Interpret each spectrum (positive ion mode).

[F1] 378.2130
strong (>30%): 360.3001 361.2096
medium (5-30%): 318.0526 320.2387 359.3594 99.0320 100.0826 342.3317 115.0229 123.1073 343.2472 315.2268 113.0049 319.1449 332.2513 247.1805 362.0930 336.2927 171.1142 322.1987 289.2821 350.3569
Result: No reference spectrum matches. No formula scored well. It comes off at 4868 s.

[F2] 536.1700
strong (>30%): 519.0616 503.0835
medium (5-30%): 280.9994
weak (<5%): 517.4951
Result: Reads as siloxane background ion. This scan alone may not settle the call. It comes off at 4662 s.

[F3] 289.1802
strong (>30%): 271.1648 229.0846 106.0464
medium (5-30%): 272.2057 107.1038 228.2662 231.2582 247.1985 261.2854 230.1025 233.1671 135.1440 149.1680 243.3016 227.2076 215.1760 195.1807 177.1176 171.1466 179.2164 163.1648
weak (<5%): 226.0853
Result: Tentative composition C18H25O3+. This scan alone may not settle the call. Some main peaks are unassigned, so the spectrum may be mixed. It comes off at 4595 s.

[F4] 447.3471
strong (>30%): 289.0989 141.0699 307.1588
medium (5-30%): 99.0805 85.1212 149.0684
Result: Tentative composition C28H47O4+. Some main peaks are unassigned, so the spectrum may be mixed. It comes off at 4455 s.

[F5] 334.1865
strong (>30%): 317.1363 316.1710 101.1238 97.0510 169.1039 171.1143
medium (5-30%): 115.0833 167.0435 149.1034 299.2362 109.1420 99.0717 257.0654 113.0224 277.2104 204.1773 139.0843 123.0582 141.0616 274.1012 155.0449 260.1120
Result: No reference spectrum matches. No formula scored well. Low-mass fragments fit 155.0449 C6H7N2O3+, 97.0510 C3H5N4+. It comes off at 4807 s.

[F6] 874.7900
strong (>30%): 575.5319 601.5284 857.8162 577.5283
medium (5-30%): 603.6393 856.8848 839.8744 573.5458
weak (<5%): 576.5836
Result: Tentative composition C55H104NO6+. It comes off at 4682 s.

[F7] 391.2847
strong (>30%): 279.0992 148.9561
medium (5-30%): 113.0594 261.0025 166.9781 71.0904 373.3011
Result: Tentative composition C24H39O4+. This scan alone may not settle the call. Some main peaks are unassigned, so the spectrum may be mixed. It comes off at 4553 s.

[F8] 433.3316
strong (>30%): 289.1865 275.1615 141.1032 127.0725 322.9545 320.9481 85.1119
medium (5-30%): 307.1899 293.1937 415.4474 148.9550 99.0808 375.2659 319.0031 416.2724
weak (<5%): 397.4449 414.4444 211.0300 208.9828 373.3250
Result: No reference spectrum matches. No formula scored well. Low-mass fragments fit 141.1032 C7H13N2O+, 99.0808 C6H11O+. It comes off at 4605 s.

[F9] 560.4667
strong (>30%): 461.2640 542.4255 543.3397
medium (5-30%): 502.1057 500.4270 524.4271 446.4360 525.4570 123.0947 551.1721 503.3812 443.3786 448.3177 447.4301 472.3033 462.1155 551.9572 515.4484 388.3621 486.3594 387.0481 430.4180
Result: Tentative composition C35H62NO4+. This scan alone may not settle the call. Some main peaks are unassigned, so the spectrum may be mixed. It comes off at 4770 s.

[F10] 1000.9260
strong (>30%): 701.7091 983.9899 601.5629 703.7332 [C48H95O2+]
medium (5-30%): 603.6658 966.0399 982.9784 699.6808 629.6074 [C39H81O5+] 727.8119 575.6058 673.6647
weak (<5%): 617.6383 687.8027 702.5594 729.7660 615.6414 685.8375
Result: Tentative composition C64H122NO6+. Likely class: Glycerolipids. It comes off at 4403 s.

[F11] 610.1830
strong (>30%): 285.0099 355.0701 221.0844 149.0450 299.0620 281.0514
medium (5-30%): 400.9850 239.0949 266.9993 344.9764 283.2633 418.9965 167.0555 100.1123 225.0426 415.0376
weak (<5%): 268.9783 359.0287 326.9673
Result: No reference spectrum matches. No formula scored well. Low-mass fragments fit 149.0450 C5H9O5+, 100.1123 C6H14N+. It comes off at 4662 s.

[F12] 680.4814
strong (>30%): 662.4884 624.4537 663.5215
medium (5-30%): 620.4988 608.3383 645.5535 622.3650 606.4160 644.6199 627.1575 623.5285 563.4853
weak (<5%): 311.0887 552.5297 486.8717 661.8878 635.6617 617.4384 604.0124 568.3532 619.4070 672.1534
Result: Tentative composition C42H67NO4P+. Another ion of the same compound would help confirm this. Some main peaks are unassigned, so the spectrum may be mixed. It comes off at 4738 s.

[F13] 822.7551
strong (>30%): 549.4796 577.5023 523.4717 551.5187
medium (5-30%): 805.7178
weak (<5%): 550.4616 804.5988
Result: The ion is C51H100NO6+. It comes off at 4400 s.

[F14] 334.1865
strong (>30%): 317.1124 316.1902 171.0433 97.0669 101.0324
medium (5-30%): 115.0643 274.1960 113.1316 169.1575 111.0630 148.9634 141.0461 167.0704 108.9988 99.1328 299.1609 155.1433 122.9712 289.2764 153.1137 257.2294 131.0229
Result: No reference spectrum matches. No formula scored well. Low-mass fragments fit 155.1433 C10H19O+, 153.1137 C7H13N4+. It comes off at 4931 s.

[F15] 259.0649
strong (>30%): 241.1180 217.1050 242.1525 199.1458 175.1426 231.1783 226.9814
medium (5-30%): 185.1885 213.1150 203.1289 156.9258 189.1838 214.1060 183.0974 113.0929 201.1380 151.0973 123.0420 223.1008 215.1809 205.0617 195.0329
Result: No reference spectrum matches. No formula scored well. It comes off at 4844 s.

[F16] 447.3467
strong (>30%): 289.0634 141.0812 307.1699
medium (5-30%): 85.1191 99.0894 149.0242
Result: Tentative composition C28H47O4+. This scan alone may not settle the call. Some main peaks are unassigned, so the spectrum may be mixed. It comes off at 4582 s.

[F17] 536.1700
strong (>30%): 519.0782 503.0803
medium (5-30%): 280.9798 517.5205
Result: Reads as siloxane background ion. This scan alone may not settle the call. It comes off at 4846 s.

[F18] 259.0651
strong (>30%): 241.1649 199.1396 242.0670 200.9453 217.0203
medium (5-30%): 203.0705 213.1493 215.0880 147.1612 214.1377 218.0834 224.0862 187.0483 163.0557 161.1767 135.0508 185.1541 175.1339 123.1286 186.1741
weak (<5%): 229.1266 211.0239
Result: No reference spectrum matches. No formula scored well. It comes off at 4665 s.

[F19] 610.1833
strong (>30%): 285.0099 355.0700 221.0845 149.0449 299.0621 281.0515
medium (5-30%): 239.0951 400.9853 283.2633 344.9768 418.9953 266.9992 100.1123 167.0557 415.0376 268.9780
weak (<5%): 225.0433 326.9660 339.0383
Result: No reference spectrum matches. No formula scored well. Low-mass fragments fit 149.0449 C5H9O5+, 100.1123 C6H14N+. It comes off at 4724 s.

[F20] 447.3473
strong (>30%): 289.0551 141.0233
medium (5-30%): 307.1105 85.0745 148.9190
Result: Tentative composition C28H47O4+. This scan alone may not settle the call. Some main peaks are unassigned, so the spectrum may be mixed. It comes off at 4951 s.

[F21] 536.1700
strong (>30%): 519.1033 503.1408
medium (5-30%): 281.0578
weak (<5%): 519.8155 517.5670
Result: Reads as siloxane background ion. This scan alone may not settle the call. It comes off at 5034 s.

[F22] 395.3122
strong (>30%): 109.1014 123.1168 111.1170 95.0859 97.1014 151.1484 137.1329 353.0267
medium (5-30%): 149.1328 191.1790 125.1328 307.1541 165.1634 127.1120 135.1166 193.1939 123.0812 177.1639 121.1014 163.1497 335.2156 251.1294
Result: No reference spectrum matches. No formula scored well. Low-mass fragments fit 165.1634 C12H21+, 151.1484 C11H19+, 149.1328 C11H17+, 137.1329 C10H17+, 135.1166 C10H15+, 127.1120 C8H15O+, 125.1328 C9H17+, 123.1168 C9H15+, 123.0812 C8H11O+, 121.1014 C9H13+, 111.1170 C8H15+, 109.1014 C8H13+, 97.1014 C7H13+, 95.0859 C7H11+. It comes off at 4993 s.

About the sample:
Organism: Mus musculus
Mass spectrometer: LTQ Orbitrap Velos
Preparation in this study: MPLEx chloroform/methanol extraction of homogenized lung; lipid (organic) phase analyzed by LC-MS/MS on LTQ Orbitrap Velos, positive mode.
This injection: material: lung; time: 2 days; method: lipidomics LC-MS/MS positive mode, LTQ Orbitrap Velos
Dataset: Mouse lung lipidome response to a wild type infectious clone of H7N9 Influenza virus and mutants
